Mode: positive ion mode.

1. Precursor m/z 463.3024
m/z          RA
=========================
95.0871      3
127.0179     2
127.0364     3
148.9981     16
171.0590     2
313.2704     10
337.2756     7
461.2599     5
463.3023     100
Best ion formula, uncertain: C25H44NaO6+. This ion alone may not settle the call. tR 461 s.

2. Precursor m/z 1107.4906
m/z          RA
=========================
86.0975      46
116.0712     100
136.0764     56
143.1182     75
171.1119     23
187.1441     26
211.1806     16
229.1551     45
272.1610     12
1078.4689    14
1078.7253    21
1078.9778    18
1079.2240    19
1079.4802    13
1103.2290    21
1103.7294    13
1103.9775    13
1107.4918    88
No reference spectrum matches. No formula scored well. By mass alone: 116.0712 C5H10NO2+, 86.0975 C5H12N+. Commonly read as 86.0975 (leucine or isoleucine immonium), though other structures fit. tR 317 s.

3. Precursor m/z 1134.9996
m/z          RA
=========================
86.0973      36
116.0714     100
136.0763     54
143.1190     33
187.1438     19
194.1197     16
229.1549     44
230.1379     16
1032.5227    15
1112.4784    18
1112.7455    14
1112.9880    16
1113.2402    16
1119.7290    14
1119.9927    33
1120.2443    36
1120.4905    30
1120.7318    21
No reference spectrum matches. No formula scored well. By mass alone: 143.1190 C7H15N2O+, 116.0714 C5H10NO2+, 86.0973 C5H12N+. Commonly read as 86.0973 (leucine or isoleucine immonium), though other structures fit. tR 308 s.

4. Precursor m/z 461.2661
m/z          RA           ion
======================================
109.1004     26
148.9984     86           C2H7NaO4P+
313.2764     100          C19H37O3+
337.2739     65           C19H38NaO3+
461.2594     45
Ion C21H43NaO7P+, likely [M+Na]+ of C21H43O7P; structure open. tR 463 s.
Ranked candidates for C21H43O7P [M+Na]+: CCCCCCCCCCCCCCCC(=O)OCC(O)COP(=O)(O)OCC (0.47); CCCCCCCCCCCCCCCC(=O)OCC(O)COP(=O)(OC)OC (0.10); other (0.43)

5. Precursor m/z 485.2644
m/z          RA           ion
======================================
95.0868      7            C7H11+
109.1020     4            C8H13+
147.1178     4            C11H15+
148.9980     100          C2H7NaO4P+
167.0073     4
223.0333     5
337.2741     74
338.2787     19
359.2579     4            C21H36NaO3+
377.2657     5            C21H38NaO4+
485.2648     41           precursor
[M+Na]+ of C23H43O7P; a weak lead is CCCCCC=CCC=CCCCCCCCC(=O)OCC(O)COP(=O)(O)OCC or something close to it. Likely class: Glycerophospholipids. tR 440 s.
Ranked candidates for C23H43O7P [M+Na]+: CCCCCC=CCC=CCCCCCCCC(=O)OCC(O)COP(=O)(O)OCC (0.35); CCCCCC=CCC=CCCCCCCCC(=O)OCC(O)COP(=O)(OC)OC (in silico) (0.07); other (0.58)

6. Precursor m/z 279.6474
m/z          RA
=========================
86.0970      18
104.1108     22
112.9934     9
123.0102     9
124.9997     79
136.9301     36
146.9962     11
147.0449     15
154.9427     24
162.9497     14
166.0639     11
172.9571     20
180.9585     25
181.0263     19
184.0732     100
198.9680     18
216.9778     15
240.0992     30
Likely inorganic or metal-containing ion. This scan alone may not settle the call. tR 403 s.

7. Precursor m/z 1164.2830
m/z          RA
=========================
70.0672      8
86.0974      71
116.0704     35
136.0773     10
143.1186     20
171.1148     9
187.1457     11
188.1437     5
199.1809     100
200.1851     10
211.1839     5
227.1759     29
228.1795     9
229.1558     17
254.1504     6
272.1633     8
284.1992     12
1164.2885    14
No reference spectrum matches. No formula scored well. By mass alone: 116.0704 C5H10NO2+, 86.0974 C5H12N+. Commonly read as 86.0974 (leucine or isoleucine immonium), though other structures fit. tR 323 s.

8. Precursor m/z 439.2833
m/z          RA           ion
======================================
95.0876      4
98.9844      22           H4O4P+
123.1180     5            C9H15+
127.0154     22           C2H8O4P+
155.0118     47           C3H8O5P+
183.0422     37           C5H12O5P+
184.0497     5
201.0515     14
313.2742     100          C19H37O3+
314.2762     19
[M+H]+ of C21H43O7P; a weak lead is CCCCCCCCCCCCCCCC(=O)OCC(O)COP(=O)(O)OCC or something close to it. Likely class: Glycerophospholipids. tR 467 s.
Ranked candidates for C21H43O7P [M+H]+: CCCCCCCCCCCCCCCC(=O)OCC(O)COP(=O)(O)OCC (0.69); CCCCCCCCCCCCCCCC(=O)OCC(O)COP(=O)(OC)OC (0.07); other (0.24)

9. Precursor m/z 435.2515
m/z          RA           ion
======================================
69.0720      4
81.0699      9            C6H9+
95.0856      10           C7H11+
98.9848      21           H4O4P+
105.0715     4
109.1013     9            C8H13+
119.0862     10           C9H11+
121.1020     4            C9H13+
151.1473     7
155.0097     10
161.1333     5            C12H17+
173.0221     6            C3H10O6P+
175.1482     6            C13H19+
245.2263     6            C18H29+
263.2374     10           C18H31O+
337.2740     100          C21H37O3+ (H3PO4 lost)
338.2798     21
A weak lead: LPA 18:2, C21H39O7P, [M+H]+. tR 421 s.

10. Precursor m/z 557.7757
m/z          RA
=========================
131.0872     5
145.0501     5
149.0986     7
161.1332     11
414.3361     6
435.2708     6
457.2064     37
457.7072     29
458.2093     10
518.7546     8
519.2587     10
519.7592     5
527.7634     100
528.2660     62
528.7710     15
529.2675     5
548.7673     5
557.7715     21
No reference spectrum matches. No formula scored well. Precursor loses CH2O to 527.7634. By mass alone: 161.1332 C12H17+. tR 304 s.

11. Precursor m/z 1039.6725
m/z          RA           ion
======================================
184.0736     100          C5H15NO4P+
185.0771     6
483.2527     4
520.3407     57
521.3411     16
542.3250     11
543.3239     5
1039.6686    11           precursor
Best ion formula, uncertain: C52H101N2O14P2+. Likely class: Glycerophospholipids. tR 403 s.

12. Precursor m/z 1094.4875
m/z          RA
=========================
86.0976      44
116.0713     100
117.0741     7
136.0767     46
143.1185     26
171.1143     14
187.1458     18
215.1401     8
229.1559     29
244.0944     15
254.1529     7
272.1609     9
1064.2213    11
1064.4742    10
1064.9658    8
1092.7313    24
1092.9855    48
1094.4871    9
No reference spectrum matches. No formula scored well. By mass alone: 136.0767 C8H10NO+, 116.0713 C5H10NO2+, 86.0976 C5H12N+. Commonly read as 136.0767 (tyrosine immonium), 86.0976 (leucine or isoleucine immonium), though other structures fit. tR 313 s.

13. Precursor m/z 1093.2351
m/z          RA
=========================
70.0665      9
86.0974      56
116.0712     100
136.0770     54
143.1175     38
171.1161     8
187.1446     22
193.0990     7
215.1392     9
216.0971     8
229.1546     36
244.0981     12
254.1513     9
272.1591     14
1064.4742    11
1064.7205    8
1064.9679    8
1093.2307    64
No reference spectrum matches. No formula scored well. By mass alone: 136.0770 C8H10NO+, 116.0712 C5H10NO2+, 86.0974 C5H12N+. Commonly read as 136.0770 (tyrosine immonium), 86.0974 (leucine or isoleucine immonium), though other structures fit. tR 312 s.

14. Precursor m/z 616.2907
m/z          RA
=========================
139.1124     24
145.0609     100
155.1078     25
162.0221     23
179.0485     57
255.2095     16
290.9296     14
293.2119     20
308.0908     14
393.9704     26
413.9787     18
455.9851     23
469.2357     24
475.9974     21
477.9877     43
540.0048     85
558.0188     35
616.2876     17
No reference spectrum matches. No formula scored well. By mass alone: 155.1078 C9H15O2+, 145.0609 C5H9N2O3+. tR 301 s.

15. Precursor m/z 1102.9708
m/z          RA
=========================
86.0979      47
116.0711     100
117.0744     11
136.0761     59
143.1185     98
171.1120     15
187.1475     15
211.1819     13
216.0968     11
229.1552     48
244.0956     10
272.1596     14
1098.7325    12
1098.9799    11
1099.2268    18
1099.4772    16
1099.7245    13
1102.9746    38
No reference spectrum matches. No formula scored well. By mass alone: 116.0711 C5H10NO2+. tR 319 s.

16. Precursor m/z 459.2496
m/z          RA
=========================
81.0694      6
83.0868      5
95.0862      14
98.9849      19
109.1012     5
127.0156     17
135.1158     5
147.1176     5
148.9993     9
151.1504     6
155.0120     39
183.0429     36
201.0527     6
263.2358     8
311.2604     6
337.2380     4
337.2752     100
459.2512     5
Best ion formula, uncertain: C21H41NaO7P+. This ion alone may not settle the call. tR 447 s.

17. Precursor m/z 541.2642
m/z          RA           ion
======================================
109.1010     8            C8H13+
121.1014     11           C9H13+
137.0974     17           C9H13O+
149.0976     13           C10H13O+
153.0921     26           C9H13O2+
163.1127     8            C11H15O+
167.1080     10           C10H15O2+
173.1333     12           C13H17+
179.1071     9            C11H15O2+
191.1424     14           C13H19O+
201.1275     10           C14H17O+
217.1613     11
229.1948     8            C17H25+
257.1901     15           C18H25O+
275.2017     100          C18H27O2+
276.2029     15
293.2109     80           C18H29O3+
294.2146     17
Ion C27H41O11+, likely [M+H]+ of C27H40O11; structure open. tR 291 s.

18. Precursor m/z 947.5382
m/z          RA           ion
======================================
148.9983     21           C2H7NaO4P+
337.2743     12
338.2794     4
485.2648     100
486.2680     30
487.2728     5
Best ion formula, uncertain: C46H86NaO14P2+. tR 442 s.

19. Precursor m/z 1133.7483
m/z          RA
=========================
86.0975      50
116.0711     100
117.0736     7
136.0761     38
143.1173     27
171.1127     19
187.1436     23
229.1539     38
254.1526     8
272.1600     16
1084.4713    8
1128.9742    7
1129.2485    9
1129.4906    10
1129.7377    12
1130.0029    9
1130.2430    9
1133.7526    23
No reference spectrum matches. No formula scored well. By mass alone: 116.0711 C5H10NO2+, 86.0975 C5H12N+. Commonly read as 86.0975 (leucine or isoleucine immonium), though other structures fit. tR 314 s.

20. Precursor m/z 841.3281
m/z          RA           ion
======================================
163.0372     23           C7H5N3O2+•
166.0873     16           C9H12NO2+
325.1197     20           C18H17N2O4+
337.1190     47
357.1437     15
472.1868     31           C27H26N3O5+
487.1533     14
490.1961     36
626.2524     59
627.2547     25
652.2284     100
653.2311     42
654.2400     16           C33H38N2O12+•
684.2565     77           C37H38N3O10+
685.2573     34
809.3011     33           C43H45N4O12+ (CH4O lost)
810.3052     26
841.3265     17           precursor
Best ion formula, uncertain: C44H49N4O13+. tR 301 s.

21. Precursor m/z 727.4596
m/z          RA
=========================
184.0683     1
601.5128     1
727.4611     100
Best ion formula, uncertain: C37H68NaO12+. This ion alone may not settle the call. tR 455 s.

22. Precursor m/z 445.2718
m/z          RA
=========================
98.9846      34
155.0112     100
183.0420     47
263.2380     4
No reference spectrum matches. Tentative formulas, best first: C23H42O6P+, score 0.66. If right, neutral C23H41O6P, [M+H]+. Under C23H42O6P+: assigned ions: 263.2380 C18H31O+, 183.0420 C5H12O5P+, 155.0112 C3H8O5P+, 98.9846 H4O4P+. tR 441 s.

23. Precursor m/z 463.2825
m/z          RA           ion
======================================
81.0705      5            C6H9+
95.0863      9            C7H11+
98.9849      8            H4O4P+
109.1016     6            C8H13+
127.0159     11           C2H8O4P+
133.1012     4            C10H13+
155.0113     7            C3H8O5P+
183.0424     6            C5H12O5P+
201.0531     6            C5H14O6P+
263.2383     4            C18H31O+
337.2747     100          C21H37O3+
338.2780     24
[M+H]+ of C23H43O7P; a weak lead is CCCCCC=CCC=CCCCCCCCC(=O)OCC(O)COP(=O)(O)OCC or something close to it. Likely class: Glycerophospholipids. tR 440 s.
Ranked candidates for C23H43O7P [M+H]+: CCCCCC=CCC=CCCCCCCCC(=O)OCC(O)COP(=O)(O)OCC (0.41); CCCCCC=CCC=CCCCCCCCC(=O)OC(CO)COP(=O)(O)OCC (in silico) (0.05); other (0.54)

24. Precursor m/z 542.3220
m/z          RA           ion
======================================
86.0971      8            C5H12N+
146.9822     100          C2H5NaO4P+
164.9926     4            C2H7NaO5P+
337.2745     75
338.2775     21
359.2560     7            C21H36NaO3+
483.2482     72           C23H41NaO7P+ (C3H9N lost)
484.2504     17
542.3226     26           precursor
Ion C26H50NNaO7P+, likely [M+Na]+ of C26H50NO7P; structure open. Likely class: Glycerophospholipids. tR 402 s.

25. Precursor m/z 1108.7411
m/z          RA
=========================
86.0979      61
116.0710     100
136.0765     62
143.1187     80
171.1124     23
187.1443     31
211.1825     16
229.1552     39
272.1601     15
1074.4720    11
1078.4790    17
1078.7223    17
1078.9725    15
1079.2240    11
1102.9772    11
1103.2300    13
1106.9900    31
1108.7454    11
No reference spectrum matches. No formula scored well. By mass alone: 143.1187 C7H15N2O+, 136.0765 C8H10NO+, 116.0710 C5H10NO2+. Commonly read as 136.0765 (tyrosine immonium), though other structures fit. tR 318 s.

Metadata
Source given for the study: food metagenome
Instrument: maXis
Material: food and beverage
Extract: ethanol
Method: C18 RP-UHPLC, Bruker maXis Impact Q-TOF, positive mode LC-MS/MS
Title: Global Foodomics dataset 3500
Repository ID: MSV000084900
